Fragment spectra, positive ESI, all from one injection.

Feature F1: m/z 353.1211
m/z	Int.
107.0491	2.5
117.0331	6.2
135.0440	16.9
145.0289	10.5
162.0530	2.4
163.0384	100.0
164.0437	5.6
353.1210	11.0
Formula candidates: C15H22NaO8+ (95% of fragment height). RT 0.8 min.

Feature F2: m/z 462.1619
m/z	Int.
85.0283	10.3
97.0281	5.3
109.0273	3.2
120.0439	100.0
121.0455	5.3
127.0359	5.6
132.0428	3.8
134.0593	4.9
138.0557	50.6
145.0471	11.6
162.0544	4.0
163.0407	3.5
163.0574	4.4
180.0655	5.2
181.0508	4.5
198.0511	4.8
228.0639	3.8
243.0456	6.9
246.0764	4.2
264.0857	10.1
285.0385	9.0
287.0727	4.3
Neutral losses: C12H20O10 to 138.0557. Fragments with one fitting formula: 85.0283 C4H5O2+. RT 1.0 min.

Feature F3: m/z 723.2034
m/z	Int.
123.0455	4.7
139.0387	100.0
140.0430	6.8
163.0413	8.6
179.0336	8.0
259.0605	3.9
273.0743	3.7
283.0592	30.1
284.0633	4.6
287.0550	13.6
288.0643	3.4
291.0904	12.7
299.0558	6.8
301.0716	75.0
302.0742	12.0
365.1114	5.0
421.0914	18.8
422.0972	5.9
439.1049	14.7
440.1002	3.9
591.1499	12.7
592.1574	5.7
Formula candidates: C35H35N2O15+ (97% of fragment height). RT 1.4 min.

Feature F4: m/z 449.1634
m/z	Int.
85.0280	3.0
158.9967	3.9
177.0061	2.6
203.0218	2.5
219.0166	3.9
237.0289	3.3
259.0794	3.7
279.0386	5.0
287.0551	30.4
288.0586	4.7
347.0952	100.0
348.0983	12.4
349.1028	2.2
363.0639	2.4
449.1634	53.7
Ion C17H30NaO12+, likely [M+Na]+ of C17H30O12; structure open. This scan alone may not settle the call. (p = 0.80). RT 1.5 min.
Possible structures for C17H30O12 [M+Na]+ (probability): CCC(C)C(=O)OC1OC(COC2OC(CO)C(O)C(O)C2O)C(O)C(O)C1O (0.14); CC(C)CC(=O)OC1OC(COC2OC(CO)C(O)C(O)C2O)C(O)C(O)C1O (0.11); other (0.75)
Peaks: 449.1634: C17H30NaO12+ (precursor); 347.0952: C12H20NaO10+ (loss of C5H10O2)

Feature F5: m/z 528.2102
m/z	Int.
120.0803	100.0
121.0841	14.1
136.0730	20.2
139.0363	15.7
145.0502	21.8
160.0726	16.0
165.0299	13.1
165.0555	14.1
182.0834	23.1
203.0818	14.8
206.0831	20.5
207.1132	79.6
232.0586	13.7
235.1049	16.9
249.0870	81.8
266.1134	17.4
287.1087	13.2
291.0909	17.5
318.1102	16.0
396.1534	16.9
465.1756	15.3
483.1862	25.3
Neutral losses: CH3NO to 483.1862. Fragments with one fitting formula: 120.0803 C8H10N+. Often a marker: 120.0803 (phenylalanine immonium); isomers are possible. RT 1.7 min.

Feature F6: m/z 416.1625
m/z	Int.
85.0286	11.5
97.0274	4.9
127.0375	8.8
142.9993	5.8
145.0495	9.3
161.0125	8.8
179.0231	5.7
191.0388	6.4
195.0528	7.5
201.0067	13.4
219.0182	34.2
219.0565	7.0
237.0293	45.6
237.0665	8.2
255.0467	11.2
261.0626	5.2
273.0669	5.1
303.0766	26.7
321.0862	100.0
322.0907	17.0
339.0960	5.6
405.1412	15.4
Fragments with one fitting formula: 85.0286 C4H5O2+. Formula candidates: C21H23FN3O5+ (83% of fragment height). RT 1.8 min.

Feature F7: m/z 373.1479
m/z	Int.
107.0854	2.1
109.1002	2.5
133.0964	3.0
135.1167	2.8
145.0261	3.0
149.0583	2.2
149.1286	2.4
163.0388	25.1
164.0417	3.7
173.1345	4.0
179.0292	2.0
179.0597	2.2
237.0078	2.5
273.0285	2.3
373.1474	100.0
Fragments with one fitting formula: 149.1286 C6H17N2O2+, 135.1167 C10H15+, 133.0964 C5H13N2O2+, 107.0854 C8H11+. RT 2.4 min.

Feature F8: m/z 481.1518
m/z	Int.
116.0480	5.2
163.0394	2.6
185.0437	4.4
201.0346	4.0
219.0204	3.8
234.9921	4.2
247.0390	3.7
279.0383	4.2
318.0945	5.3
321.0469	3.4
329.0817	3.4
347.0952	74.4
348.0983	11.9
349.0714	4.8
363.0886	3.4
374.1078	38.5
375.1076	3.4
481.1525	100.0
Tentatively amygdalin, N#CC(OC1OC(COC2OC(CO)C(O)C(O)C2O)C(O)C(O)C1O)c1ccccc1 or a related isomer (C20H27NO11, [M+Na]+). What was isolated is the M+1 isotope of that ion. (p = 0.60). RT 2.4 min.

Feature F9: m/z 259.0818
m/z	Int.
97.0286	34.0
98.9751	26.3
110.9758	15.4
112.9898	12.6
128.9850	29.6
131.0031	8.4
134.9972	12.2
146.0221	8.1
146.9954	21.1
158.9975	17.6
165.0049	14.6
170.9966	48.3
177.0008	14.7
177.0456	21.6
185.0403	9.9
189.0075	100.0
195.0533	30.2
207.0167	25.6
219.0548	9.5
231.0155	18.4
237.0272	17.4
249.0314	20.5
Neutral losses: C6H10O5 to 97.0286. Fragments with one fitting formula: 97.0286 C5H5O2+. RT 2.8 min.

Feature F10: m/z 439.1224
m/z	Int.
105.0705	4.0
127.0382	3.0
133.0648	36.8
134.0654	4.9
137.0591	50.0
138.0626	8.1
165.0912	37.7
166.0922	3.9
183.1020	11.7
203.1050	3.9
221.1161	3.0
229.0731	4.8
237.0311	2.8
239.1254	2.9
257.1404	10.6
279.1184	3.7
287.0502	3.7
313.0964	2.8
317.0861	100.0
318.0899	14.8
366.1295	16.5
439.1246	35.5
Ion C20H23O11+, likely [M+H]+ of C20H22O11; structure open. This scan alone may not settle the call. (p = 0.76). RT 3.0 min.
Possible structures for C20H22O11 [M+H]+ (probability): Oc1ccc(C2Oc3cc(OC4OC(O)C(O)C(O)C4O)cc(O)c3CC2O)cc1O (in silico) (0.08); Loquatoside, Oc1cc(O)c2c(c1)OC(c1ccc(O)c(O)c1)C(OC1OCC(O)C(O)C1O)C2O (0.04); other (0.88)
Peaks: 439.1246: C20H23O11+ (precursor); 366.1295: C18H22O8+•; 317.0861: C13H17O9+ (loss of C7H6O2); 183.1020: C10H15O3+; 165.0912: C10H13O2+; 137.0591: C8H9O2+; 133.0648: C9H9O+; 105.0705: C8H9+

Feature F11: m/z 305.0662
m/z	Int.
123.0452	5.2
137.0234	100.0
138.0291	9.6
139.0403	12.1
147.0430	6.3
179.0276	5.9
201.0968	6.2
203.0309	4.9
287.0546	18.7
Neutral losses: H2O to 287.0546. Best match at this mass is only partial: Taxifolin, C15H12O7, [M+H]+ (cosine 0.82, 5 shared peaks). RT 3.1 min.

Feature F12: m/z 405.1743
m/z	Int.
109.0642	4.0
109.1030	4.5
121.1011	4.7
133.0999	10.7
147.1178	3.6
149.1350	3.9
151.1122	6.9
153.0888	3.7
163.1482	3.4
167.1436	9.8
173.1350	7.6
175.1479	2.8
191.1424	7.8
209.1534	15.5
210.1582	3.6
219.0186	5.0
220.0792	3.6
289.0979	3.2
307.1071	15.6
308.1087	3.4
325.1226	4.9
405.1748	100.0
Fragments with one fitting formula: 167.1436 C11H19O+, 163.1482 C12H19+, 151.1122 C10H15O+, 121.1011 C9H13+. RT 3.3 min.

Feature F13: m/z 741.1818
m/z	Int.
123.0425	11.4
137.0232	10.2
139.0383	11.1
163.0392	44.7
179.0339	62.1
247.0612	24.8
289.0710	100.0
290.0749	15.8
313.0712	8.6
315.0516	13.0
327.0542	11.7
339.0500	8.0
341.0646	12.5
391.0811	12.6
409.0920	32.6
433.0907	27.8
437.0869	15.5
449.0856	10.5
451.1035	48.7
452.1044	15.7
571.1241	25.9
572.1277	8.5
Likely cinchonain IIa, O=C1CC(c2ccc(O)c(O)c2)c2c(cc(O)c3c2OC(c2ccc(O)c(O)c2)C(O)C3c2c(O)cc(O)c3c2OC(c2ccc(O)c(O)c2)C(O)C3)O1 (C39H32O15, [M+H]+). Likely class: Flavonoids. (p = 0.74). RT 3.5 min.
Possible structures for C39H32O15 [M+H]+ (probability): cinchonain IIa, O=C1CC(c2ccc(O)c(O)c2)c2c(cc(O)c3c2OC(c2ccc(O)c(O)c2)C(O)C3c2c(O)cc(O)c3c2OC(c2ccc(O)c(O)c2)C(O)C3)O1 (0.74); other (0.26)
Peaks: 571.1241: C31H23O11+ (loss of C8H10O4); 451.1035: C24H19O9+; 449.0856: C24H17O9+; 437.0869: C23H17O9+; 433.0907: C24H17O8+; 409.0920: C22H17O8+; 391.0811: C22H15O7+; 341.0646: C18H13O7+; 339.0500: C18H11O7+; 327.0542: C10H15O12+; 313.0712: C17H13O6+; 289.0710: C15H13O6+ from *c1c(O)cc(O)c2c1OC(c1ccc(O)c(O)c1)C(O)C2; 247.0612: C13H11O5+; 179.0339: C9H7O4+; 163.0392: C9H7O3+; 139.0383: C7H7O3+; 137.0232: C7H5O3+

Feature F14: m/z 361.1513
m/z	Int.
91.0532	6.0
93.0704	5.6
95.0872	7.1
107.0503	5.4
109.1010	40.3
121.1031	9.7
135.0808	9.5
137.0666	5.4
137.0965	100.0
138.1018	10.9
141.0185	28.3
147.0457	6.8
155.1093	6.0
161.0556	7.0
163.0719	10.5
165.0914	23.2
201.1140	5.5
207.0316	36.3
Fragments with one fitting formula: 165.0914 C10H13O2+, 141.0185 C6H5O4+, 137.0965 C9H13O+, 135.0808 C9H11O+, 109.1010 C8H13+, 93.0704 C7H9+. RT 3.6 min.

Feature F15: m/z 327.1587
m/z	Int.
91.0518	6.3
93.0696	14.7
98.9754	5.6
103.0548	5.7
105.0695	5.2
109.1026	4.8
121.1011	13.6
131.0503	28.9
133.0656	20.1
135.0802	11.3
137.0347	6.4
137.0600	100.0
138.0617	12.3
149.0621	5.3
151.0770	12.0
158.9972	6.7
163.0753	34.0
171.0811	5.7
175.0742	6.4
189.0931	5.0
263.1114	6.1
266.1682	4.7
Best ion formula, uncertain: C20H23O4+. This scan alone may not settle the call. (p = 0.81). RT 3.7 min.
Possible structures (probability): Secoisolariciresinol, COc1cc(CC(CO)C(CO)Cc2ccc(O)c(OC)c2)ccc1O as [M+H-2H2O]+ (0.30); COc1cc(C=CCC=CCc2ccc(O)c(OC)c2)ccc1O as [M+H]+ (0.11); other (0.59)
Peaks: 171.0811: C12H11O+ (loss of C8H12O3); 163.0753: C10H11O2+ (loss of C10H12O2); 137.0600: C8H9O2+ (loss of C12H14O2); 135.0802: C9H11O+ (loss of C11H12O3); 133.0656: C9H9O+ (loss of C11H14O3); 121.1011: C9H13+; 105.0695: C8H9+; 103.0548: C8H7+; 93.0696: C7H9+

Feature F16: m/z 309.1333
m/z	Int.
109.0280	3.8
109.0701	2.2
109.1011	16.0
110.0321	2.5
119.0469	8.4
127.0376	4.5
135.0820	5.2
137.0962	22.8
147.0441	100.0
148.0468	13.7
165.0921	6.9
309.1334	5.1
Best ion formula, uncertain: C16H21O6+. (p = 0.76). RT 3.7 min.
Peaks: 309.1334: C16H21O6+ (precursor); 147.0441: C9H7O2+ (loss of C7H14O4); 137.0962: C9H13O+ (loss of C7H8O5); 109.1011: C8H13+

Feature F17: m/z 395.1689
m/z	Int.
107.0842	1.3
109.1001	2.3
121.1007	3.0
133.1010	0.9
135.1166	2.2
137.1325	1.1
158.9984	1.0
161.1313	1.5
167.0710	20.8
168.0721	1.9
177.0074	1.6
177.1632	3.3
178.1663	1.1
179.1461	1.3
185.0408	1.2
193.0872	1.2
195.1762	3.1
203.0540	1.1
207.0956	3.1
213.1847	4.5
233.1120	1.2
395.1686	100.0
Best ion formula, uncertain: C18H28NaO8+. This scan alone may not settle the call. (p = 0.72). RT 3.9 min.
Peaks: 395.1686: C18H28NaO8+ (precursor); 213.1847: C13H25O2+ (loss of C5H3NaO6); 203.0540: C8H11O6+ (loss of C10H17NaO2); 177.1632: C13H21+; 167.0710: C9H11O3+; 137.1325: C10H17+; 135.1166: C10H15+; 133.1010: C10H13+; 121.1007: C9H13+

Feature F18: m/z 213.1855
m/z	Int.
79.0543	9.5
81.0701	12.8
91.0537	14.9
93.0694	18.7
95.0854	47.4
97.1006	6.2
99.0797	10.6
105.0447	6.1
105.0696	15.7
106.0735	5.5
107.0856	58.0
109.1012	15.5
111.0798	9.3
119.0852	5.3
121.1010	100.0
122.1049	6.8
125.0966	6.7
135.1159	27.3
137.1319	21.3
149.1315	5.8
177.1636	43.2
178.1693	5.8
The ion is C13H25O2+. (p = 1.00). RT 3.9 min.
Peaks: 177.1636: C13H21+ (loss of 2 H2O); 149.1315: C11H17+ (loss of C2H8O2); 137.1319: C10H17+ (loss of C3H8O2); 135.1159: C10H15+ (loss of C3H10O2); 125.0966: C8H13O+ (loss of C5H12O); 111.0798: C7H11O+ (loss of C6H14O); 109.1012: C8H13+ (loss of C5H12O2); 107.0856: C8H11+ (loss of C5H14O2); 105.0696: C8H9+ (loss of C5H16O2); 99.0797: C6H11O+ (loss of C7H14O); 97.1006: C7H13+ (loss of C6H12O2); 95.0854: C7H11+ (loss of C6H14O2); 93.0694: C7H9+ (loss of C6H16O2); 91.0537: C7H7+ (loss of C6H18O2); 81.0701: C6H9+ (loss of C7H16O2); 79.0543: C6H7+ (loss of C7H18O2)

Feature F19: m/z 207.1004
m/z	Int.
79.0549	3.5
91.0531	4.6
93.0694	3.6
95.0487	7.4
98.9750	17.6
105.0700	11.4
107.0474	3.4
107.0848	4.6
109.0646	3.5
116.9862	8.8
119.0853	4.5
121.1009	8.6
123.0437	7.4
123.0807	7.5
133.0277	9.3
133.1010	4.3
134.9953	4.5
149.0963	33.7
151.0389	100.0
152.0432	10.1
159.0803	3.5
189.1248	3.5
Best ion formula, uncertain: C12H15O3+. (p = 0.71). RT 4.0 min.
Peaks: 151.0389: C8H7O3+ (loss of C4H8); 149.0963: C10H13O+ (loss of C2H2O2); 133.1010: C10H13+ (loss of C2H2O3); 133.0277: C8H5O2+ (loss of C4H10O); 123.0807: C8H11O+ (loss of C4H4O2); 123.0437: C7H7O2+ (loss of C5H8O); 121.1009: C9H13+ (loss of C3H2O3); 119.0853: C9H11+ (loss of C3H4O3); 107.0848: C8H11+ (loss of C4H4O3); 105.0700: C8H9+ (loss of C4H6O3); 95.0487: C6H7O+ (loss of C6H8O2)

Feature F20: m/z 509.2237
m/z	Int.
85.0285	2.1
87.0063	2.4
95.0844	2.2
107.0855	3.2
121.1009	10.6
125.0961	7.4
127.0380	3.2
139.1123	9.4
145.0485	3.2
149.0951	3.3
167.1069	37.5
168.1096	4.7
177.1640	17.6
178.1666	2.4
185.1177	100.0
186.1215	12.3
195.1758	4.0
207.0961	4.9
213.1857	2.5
Best ion formula, uncertain: C22H37O13+. (p = 0.80). RT 4.0 min.
Peaks: 185.1177: C10H17O3+; 177.1640: C13H21+; 167.1069: C10H15O2+; 139.1123: C9H15O+; 125.0961: C8H13O+; 121.1009: C9H13+

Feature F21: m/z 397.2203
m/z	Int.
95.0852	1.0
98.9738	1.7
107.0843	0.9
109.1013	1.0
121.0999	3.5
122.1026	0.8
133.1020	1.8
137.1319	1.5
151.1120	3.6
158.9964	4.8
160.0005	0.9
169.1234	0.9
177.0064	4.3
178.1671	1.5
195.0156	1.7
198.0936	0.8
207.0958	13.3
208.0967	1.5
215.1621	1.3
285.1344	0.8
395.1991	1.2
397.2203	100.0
The ion is C19H34NaO7+. This ion alone may not settle the call. RT 4.0 min.

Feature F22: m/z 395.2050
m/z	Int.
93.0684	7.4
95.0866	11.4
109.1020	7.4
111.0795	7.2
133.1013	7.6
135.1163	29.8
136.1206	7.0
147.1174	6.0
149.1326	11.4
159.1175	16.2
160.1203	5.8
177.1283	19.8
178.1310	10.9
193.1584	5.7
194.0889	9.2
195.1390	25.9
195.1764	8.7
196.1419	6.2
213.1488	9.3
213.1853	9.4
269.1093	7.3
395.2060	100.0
Tentatively Megastigm-5-en-4-one 9-glucoside, CC1=C(CCC(C)OC2OC(CO)C(O)C(O)C2O)C(C)(C)CCC1=O or a related isomer (C19H32O7, [M+Na]+). Likely class: Fatty Acyls. This ion alone may not settle the call. (p = 0.52). RT 4.1 min.
Peaks: 395.2060: C19H32NaO7+ (precursor); 213.1853: C13H25O2+ (loss of C6H7NaO5); 213.1488: C12H21O3+ (loss of C7H11NaO4); 193.1584: C13H21O+; 159.1175: C12H15+; 149.1326: C11H17+; 147.1174: C11H15+; 135.1163: C10H15+; 133.1013: C10H13+; 111.0795: C7H11O+; 109.1020: C8H13+

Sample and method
Source given for the study: food metagenome
Instrument: maXis
Sample: setting: solid material, frozen; method: C18 reverse phase UHPLC, ESI positive, Bruker maXis impact HD; extract: ethanol-water (19:1); material: Peach_raw; food category: food_source_plant
Dataset: GFOP - Food - Beverage - Data set 1
Tags: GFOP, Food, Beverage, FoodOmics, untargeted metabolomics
